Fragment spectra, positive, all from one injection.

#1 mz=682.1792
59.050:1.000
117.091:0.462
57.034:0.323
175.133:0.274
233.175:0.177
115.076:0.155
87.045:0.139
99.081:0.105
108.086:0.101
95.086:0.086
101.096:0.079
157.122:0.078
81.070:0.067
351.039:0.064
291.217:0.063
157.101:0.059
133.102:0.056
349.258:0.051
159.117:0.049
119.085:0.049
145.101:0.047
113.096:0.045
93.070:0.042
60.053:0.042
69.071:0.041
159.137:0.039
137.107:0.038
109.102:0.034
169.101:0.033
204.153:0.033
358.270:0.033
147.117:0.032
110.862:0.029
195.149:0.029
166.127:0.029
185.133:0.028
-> By mass alone: 157.101 C12H13+, 133.102 C10H13+, 117.091 C6H13O2+, 115.076 C6H11O2+, 101.096 C6H13O+, 99.081 C6H11O+, 95.086 C7H11+, 87.045 C4H7O2+, 81.070 C6H9+. Retention time: 11.9 min.

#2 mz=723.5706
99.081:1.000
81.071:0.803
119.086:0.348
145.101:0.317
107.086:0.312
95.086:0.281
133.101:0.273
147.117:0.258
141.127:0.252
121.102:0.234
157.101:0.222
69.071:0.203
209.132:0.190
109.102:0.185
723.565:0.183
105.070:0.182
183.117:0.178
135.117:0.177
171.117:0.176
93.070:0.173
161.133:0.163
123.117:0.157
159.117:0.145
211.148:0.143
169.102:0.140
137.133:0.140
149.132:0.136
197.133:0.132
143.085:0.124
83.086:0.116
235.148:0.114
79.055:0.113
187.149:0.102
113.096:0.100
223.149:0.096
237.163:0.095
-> By mass alone: 169.102 C13H13+, 161.133 C12H17+, 159.117 C12H15+, 137.133 C10H17+, 135.117 C10H15+, 123.117 C9H15+, 121.102 C9H13+, 119.086 C9H11+, 113.096 C7H13O+, 109.102 C8H13+, 107.086 C8H11+, 105.070 C8H9+, 99.081 C6H11O+, 95.086 C7H11+, 93.070 C7H9+, 83.086 C6H11+, 81.071 C6H9+, 79.055 C6H7+, 69.071 C5H9+. Retention time: 11.9 min.

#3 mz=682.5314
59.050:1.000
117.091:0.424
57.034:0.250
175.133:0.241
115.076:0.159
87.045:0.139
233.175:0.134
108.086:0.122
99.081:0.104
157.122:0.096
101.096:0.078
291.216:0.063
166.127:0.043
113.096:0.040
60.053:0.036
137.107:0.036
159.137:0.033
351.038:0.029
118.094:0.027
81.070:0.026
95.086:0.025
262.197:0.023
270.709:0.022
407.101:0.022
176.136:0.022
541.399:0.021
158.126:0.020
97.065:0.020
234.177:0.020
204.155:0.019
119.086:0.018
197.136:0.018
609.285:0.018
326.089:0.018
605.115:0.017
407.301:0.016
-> By mass alone: 117.091 C6H13O2+, 115.076 C6H11O2+, 101.096 C6H13O+, 99.081 C6H11O+, 87.045 C4H7O2+, 59.050 C3H7O+. Retention time: 11.9 min.

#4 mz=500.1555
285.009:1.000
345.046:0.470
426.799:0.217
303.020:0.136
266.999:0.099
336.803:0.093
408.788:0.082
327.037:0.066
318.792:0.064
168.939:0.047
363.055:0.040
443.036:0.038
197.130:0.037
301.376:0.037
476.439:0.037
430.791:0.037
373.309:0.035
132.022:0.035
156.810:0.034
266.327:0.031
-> Reads as siloxane background ion. Confidence 0.95. Retention time: 11.9 min.

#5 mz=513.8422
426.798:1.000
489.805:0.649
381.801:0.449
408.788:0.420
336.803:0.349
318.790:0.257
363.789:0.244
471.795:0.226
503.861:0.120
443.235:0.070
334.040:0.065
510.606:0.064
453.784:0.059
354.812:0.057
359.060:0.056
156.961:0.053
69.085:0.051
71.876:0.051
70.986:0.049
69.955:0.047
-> Reads as inorganic or metal-containing ion. Confidence 0.80. Retention time: 12.0 min.

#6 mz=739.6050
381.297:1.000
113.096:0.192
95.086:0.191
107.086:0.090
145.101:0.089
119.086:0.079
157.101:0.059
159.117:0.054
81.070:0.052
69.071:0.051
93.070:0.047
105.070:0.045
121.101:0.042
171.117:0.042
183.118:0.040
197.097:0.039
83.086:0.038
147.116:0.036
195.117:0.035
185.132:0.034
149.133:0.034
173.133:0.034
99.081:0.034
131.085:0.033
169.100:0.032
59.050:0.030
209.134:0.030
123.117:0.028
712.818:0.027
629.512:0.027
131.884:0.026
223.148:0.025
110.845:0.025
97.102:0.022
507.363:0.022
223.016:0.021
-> By mass alone: 119.086 C9H11+, 113.096 C7H13O+, 107.086 C8H11+, 95.086 C7H11+, 81.070 C6H9+, 69.071 C5H9+. Retention time: 12.1 min.

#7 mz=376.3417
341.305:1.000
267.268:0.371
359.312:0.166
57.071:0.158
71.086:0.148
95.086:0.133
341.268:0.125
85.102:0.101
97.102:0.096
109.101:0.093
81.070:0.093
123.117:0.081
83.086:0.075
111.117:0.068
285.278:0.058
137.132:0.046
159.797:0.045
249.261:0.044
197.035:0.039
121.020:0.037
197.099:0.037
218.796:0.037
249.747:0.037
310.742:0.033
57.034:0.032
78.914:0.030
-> Ion formula probably C21H46NO4+. This scan alone may not settle the call. Retention time: 12.1 min.

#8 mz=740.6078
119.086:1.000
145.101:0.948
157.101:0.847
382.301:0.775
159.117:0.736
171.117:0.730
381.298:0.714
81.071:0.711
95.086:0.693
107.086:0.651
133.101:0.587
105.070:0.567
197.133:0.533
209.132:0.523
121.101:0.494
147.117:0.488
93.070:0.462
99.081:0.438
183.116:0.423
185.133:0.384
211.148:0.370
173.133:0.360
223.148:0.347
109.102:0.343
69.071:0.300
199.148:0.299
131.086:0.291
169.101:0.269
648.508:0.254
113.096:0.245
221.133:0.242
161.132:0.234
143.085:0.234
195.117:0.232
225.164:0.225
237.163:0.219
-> By mass alone: 133.101 C10H13+, 131.086 C10H11+, 121.101 C9H13+, 119.086 C9H11+, 113.096 C7H13O+, 109.102 C8H13+, 107.086 C8H11+, 105.070 C8H9+, 99.081 C6H11O+, 95.086 C7H11+, 93.070 C7H9+, 81.071 C6H9+, 69.071 C5H9+. Retention time: 12.1 min.

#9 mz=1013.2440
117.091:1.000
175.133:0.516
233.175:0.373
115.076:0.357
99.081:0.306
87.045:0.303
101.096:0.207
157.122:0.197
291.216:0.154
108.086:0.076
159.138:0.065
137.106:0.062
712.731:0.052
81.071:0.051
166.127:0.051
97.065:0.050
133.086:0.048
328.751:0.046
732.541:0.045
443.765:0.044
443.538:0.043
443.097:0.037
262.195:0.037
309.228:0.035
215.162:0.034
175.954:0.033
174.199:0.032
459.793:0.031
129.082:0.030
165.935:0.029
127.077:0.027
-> By mass alone: 159.138 C9H19O2+, 117.091 C6H13O2+, 115.076 C6H11O2+, 101.096 C6H13O+, 99.081 C6H11O+, 87.045 C4H7O2+, 81.071 C6H9+. Retention time: 12.1 min.

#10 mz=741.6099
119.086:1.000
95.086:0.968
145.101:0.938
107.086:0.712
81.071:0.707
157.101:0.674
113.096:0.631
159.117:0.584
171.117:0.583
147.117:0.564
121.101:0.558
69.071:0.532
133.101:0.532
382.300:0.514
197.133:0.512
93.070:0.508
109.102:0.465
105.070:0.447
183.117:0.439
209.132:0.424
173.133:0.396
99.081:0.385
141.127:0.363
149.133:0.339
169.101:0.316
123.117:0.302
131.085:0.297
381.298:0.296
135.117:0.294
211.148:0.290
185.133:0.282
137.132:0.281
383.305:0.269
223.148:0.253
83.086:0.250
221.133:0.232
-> By mass alone: 149.133 C11H17+, 147.117 C11H15+, 145.101 C11H13+, 133.101 C10H13+, 123.117 C9H15+, 121.101 C9H13+, 119.086 C9H11+, 113.096 C7H13O+, 109.102 C8H13+, 107.086 C8H11+, 105.070 C8H9+, 99.081 C6H11O+, 95.086 C7H11+, 93.070 C7H9+, 83.086 C6H11+, 81.071 C6H9+, 69.071 C5H9+. Retention time: 12.1 min.

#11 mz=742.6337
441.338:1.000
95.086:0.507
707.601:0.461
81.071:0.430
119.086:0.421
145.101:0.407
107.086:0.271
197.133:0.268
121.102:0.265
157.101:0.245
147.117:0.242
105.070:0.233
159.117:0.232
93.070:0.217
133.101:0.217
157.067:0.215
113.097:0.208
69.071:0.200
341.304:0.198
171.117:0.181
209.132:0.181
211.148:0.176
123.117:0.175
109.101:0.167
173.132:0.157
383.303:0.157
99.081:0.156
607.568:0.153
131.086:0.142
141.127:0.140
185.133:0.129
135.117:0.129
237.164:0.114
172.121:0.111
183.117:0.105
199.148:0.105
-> Losses from the precursor: H2O + NH3 to 707.601. By mass alone: 171.117 C13H15+, 131.086 C10H11+, 123.117 C9H15+, 121.102 C9H13+, 119.086 C9H11+, 113.097 C7H13O+, 109.101 C8H13+, 107.086 C8H11+, 105.070 C8H9+, 99.081 C6H11O+, 95.086 C7H11+, 93.070 C7H9+, 81.071 C6H9+, 69.071 C5H9+. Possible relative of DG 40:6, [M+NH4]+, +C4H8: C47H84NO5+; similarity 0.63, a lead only. Retention time: 12.1 min.

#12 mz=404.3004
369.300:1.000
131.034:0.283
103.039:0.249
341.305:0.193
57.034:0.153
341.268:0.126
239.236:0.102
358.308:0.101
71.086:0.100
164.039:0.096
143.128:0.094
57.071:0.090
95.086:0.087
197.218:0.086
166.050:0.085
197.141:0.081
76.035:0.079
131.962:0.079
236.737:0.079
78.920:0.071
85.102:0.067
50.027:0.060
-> By mass alone: 103.039 C4H7O3+, 95.086 C7H11+, 85.102 C6H13+, 71.086 C5H11+, 57.034 C3H5O+. Retention time: 12.1 min.

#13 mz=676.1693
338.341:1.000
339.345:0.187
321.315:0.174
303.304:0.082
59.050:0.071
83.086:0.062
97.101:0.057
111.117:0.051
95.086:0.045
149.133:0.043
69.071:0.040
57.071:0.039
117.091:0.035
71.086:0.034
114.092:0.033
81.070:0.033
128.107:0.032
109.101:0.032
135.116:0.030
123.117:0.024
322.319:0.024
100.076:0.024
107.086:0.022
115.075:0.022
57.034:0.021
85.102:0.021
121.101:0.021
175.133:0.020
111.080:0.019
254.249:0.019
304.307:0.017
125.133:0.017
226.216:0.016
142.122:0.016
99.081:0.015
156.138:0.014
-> By mass alone: 111.117 C8H15+, 97.101 C7H13+, 83.086 C6H11+. Retention time: 12.2 min.

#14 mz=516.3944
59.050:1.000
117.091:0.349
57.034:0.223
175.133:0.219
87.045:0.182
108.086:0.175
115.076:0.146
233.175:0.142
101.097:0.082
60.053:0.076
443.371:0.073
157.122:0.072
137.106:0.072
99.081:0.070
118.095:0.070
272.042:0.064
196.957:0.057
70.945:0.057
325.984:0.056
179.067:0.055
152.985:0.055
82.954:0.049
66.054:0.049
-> By mass alone: 117.091 C6H13O2+, 115.076 C6H11O2+, 101.097 C6H13O+, 99.081 C6H11O+, 87.045 C4H7O2+. Retention time: 12.2 min.

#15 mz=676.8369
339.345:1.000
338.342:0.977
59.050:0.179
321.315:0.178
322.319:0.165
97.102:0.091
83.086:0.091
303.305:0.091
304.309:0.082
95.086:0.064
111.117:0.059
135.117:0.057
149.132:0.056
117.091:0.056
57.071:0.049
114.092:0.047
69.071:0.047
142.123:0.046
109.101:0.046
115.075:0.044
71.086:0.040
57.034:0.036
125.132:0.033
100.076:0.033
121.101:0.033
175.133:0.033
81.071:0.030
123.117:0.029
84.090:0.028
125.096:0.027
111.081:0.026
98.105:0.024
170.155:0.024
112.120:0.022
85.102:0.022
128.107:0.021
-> By mass alone: 117.091 C6H13O2+, 111.117 C8H15+, 97.102 C7H13+, 95.086 C7H11+, 83.086 C6H11+, 59.050 C3H7O+. Retention time: 12.2 min.

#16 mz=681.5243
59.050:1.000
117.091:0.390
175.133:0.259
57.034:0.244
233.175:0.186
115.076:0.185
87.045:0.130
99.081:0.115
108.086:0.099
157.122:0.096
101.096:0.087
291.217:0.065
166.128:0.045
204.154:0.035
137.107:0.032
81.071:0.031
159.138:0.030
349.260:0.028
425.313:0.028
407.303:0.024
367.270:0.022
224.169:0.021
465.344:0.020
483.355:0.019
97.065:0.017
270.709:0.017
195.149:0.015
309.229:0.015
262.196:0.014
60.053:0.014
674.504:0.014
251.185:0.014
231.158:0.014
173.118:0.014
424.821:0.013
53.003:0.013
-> By mass alone: 117.091 C6H13O2+, 115.076 C6H11O2+, 101.096 C6H13O+, 99.081 C6H11O+, 87.045 C4H7O2+. Retention time: 12.2 min.

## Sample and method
Sample origin: Natronolimnobius innermongolicus
MS platform: Q Exactive
Strain: JCM 12255
Material: archaeal cells, intact polar lipids
Data set: Lipidome of archaea From Hypersaline Lakes1
Tags: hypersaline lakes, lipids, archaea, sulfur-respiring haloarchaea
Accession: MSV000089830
